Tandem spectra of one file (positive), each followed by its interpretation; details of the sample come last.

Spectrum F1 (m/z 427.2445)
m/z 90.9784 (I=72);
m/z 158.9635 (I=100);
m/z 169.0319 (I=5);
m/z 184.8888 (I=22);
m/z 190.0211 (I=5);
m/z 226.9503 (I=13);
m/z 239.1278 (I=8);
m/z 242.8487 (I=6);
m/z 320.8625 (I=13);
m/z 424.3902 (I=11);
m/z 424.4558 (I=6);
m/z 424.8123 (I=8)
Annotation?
Tentative composition C24H36NaO5+. This scan alone may not settle the call. Some main peaks are unassigned, so the spectrum may be mixed. Retention time: 6.9 min.

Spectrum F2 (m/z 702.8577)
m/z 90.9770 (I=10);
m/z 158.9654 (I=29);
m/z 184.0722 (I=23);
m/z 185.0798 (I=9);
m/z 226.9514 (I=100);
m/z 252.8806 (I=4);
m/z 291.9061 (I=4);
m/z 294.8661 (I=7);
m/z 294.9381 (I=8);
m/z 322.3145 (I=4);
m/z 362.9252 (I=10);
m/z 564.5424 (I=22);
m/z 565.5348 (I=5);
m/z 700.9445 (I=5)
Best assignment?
Probably not a sample metabolite as such: salt cluster ion, C7H14O21P2Na9+. This scan alone may not settle the call. Retention time: 6.9 min.

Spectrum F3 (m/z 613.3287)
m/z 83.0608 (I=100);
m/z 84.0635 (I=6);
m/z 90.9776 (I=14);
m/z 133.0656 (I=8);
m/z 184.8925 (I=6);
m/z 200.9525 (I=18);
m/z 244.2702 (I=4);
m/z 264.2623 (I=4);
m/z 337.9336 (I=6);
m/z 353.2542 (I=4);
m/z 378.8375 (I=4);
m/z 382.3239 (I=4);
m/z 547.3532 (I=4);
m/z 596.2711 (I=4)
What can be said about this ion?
Tentative composition C34H37N12+. This scan alone may not settle the call. Retention time: 6.9 min.
Assigned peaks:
m/z 83.0608 C4H7N2+

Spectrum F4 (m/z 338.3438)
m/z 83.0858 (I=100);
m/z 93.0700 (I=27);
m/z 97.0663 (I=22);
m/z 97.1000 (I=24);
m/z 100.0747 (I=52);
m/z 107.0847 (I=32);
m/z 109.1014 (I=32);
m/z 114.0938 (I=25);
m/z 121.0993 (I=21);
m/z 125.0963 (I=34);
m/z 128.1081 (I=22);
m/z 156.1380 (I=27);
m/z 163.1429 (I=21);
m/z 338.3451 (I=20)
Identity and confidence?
Tentative composition C22H44NO+. Retention time: 7.0 min.
Assigned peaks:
m/z 338.3451 C22H44NO+ (precursor)
m/z 156.1380 C9H18NO+
m/z 128.1081 C7H14NO+
m/z 125.0963 C8H13O+
m/z 109.1014 C8H13+
m/z 107.0847 C8H11+
m/z 100.0747 C5H10NO+
m/z 97.1000 C7H13+
m/z 97.0663 C6H9O+
m/z 93.0700 C7H9+
m/z 83.0858 C6H11+

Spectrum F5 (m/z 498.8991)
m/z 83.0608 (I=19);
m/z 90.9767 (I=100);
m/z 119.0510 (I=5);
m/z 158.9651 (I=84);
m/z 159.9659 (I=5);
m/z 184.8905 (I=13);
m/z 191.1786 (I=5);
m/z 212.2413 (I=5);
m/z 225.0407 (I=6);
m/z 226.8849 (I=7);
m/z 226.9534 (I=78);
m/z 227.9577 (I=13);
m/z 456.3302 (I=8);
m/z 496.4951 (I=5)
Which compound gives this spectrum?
Likely inorganic or metal-containing ion. Retention time: 7.0 min.

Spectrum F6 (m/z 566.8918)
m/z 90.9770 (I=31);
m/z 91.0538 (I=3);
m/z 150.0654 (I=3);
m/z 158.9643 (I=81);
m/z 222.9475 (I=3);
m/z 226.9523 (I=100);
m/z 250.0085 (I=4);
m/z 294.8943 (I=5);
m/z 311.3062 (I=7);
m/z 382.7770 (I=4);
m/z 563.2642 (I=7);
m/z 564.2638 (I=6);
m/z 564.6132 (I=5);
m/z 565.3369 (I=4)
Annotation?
Likely inorganic or metal-containing ion. Retention time: 7.0 min.

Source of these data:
Organism or sample type: Prevotella nigrescens
Acquired on: maXis
Time: 72 h anaerobic incubation
Medium: fecal culture medium with bile salts
Material: bacterial culture
Method: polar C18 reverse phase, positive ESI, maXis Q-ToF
Strain: Prevotella nigrescens CC14M
Extract: methanol
Dataset: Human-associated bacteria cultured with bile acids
